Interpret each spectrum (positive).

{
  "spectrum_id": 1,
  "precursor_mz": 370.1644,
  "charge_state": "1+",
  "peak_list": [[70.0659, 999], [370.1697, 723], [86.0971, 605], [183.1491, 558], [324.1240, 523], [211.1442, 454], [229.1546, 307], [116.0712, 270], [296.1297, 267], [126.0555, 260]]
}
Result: Neutral losses: C2H6O to 324.1240. By mass alone: 126.0555 C6H8NO2+, 116.0712 C5H10NO2+, 86.0971 C5H12N+, 70.0659 C4H8N+. Commonly read as 86.0971 (leucine or isoleucine immonium), 70.0659 (proline immonium), though other structures fit. No formula scored well. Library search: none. It comes off at 9.9 min.

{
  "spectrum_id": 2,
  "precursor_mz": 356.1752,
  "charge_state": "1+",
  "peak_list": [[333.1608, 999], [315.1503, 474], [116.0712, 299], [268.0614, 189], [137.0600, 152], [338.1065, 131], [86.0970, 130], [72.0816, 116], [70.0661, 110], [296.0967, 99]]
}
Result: By mass alone: 116.0712 C5H10NO2+, 86.0970 C5H12N+. No formula scored well. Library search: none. It comes off at 9.9 min.

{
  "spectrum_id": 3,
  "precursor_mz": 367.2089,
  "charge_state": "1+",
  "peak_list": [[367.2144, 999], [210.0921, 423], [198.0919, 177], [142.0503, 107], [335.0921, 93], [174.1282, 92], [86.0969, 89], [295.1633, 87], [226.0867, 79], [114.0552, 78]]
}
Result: By mass alone: 142.0503 C6H8NO3+, 114.0552 C5H8NO2+, 86.0969 C5H12N+. Commonly read as 86.0969 (leucine or isoleucine immonium), though other structures fit. No formula scored well. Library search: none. It comes off at 9.9 min.

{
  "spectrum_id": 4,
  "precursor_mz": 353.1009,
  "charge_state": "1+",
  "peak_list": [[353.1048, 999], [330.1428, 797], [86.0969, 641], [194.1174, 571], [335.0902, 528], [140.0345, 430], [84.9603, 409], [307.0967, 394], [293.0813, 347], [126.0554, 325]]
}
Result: Neutral losses: CH2O2 to 307.0967, C2H4O2 to 293.0813. By mass alone: 140.0345 C6H6NO3+, 126.0554 C6H8NO2+, 86.0969 C5H12N+. Commonly read as 86.0969 (leucine or isoleucine immonium), though other structures fit. No formula scored well. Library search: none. It comes off at 9.9 min.

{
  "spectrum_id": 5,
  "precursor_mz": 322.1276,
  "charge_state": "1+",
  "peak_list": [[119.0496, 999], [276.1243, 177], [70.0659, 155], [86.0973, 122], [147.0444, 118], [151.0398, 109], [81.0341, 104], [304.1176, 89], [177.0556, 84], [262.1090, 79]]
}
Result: Ion C16H20NO6+, likely [M+H]+ of C16H19NO6; structure open. It comes off at 9.9 min.
Assigned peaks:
70.0659 C4H8N+
81.0341 C5H5O+
86.0973 C5H12N+
119.0496 C8H7O+
147.0444 C9H7O2+ loss of C7H13NO4
151.0398 C8H7O3+ loss of C8H13NO3
177.0556 C10H9O3+ loss of C6H11NO3
262.1090 C14H16NO4+ loss of C2H4O2
276.1243 C15H18NO4+ loss of CH2O2

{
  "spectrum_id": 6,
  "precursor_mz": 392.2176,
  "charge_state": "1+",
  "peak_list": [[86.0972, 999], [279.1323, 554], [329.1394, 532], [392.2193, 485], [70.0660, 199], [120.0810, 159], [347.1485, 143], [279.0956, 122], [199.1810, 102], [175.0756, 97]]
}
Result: Best ion formula, uncertain: C20H30N3O5+. Another ion of the same compound would help confirm this. It comes off at 9.9 min.
Assigned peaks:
70.0660 C4H8N+
86.0972 C5H12N+
120.0810 C8H10N+
175.0756 C11H11O2+
199.1810 C11H23N2O+ loss of C9H7NO4
392.2193 C20H30N3O5+ (precursor)

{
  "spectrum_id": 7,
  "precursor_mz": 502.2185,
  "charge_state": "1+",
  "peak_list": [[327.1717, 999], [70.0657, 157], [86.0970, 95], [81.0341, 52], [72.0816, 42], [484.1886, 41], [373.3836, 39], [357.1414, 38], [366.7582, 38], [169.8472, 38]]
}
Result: By mass alone: 86.0970 C5H12N+, 81.0341 C5H5O+, 70.0657 C4H8N+. Commonly read as 70.0657 (proline immonium), though other structures fit. Ranked ion formulas (unconfirmed): C26H36N3O3S2+ (70% of fragment height); C25H32N3O8+ (65% of fragment height). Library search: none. It comes off at 9.9 min.

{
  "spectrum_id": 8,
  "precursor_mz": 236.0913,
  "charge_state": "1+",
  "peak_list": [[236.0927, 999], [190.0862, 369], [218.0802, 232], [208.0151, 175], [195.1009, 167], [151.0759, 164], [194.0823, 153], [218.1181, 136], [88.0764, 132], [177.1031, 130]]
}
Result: Best ion formula, uncertain: C12H14NO4+. It comes off at 9.9 min.
Assigned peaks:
88.0764 C4H10NO+ loss of C8H4O3
151.0759 C9H11O2+ loss of C3H3NO2
190.0862 C11H12NO2+ loss of CH2O2
194.0823 C10H12NO3+ loss of C2H2O
236.0927 C12H14NO4+ (precursor)

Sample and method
Source given for the study: cereal vinegar sediment (food)
Acquired on: Q Exactive HF-X
Preparation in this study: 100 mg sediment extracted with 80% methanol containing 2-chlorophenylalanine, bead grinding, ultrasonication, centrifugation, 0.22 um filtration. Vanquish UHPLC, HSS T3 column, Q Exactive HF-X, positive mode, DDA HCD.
Extract: 80% methanol
Material: cereal vinegar sediment
Method: positive mode, HSS T3, Q Exactive HF-X
Data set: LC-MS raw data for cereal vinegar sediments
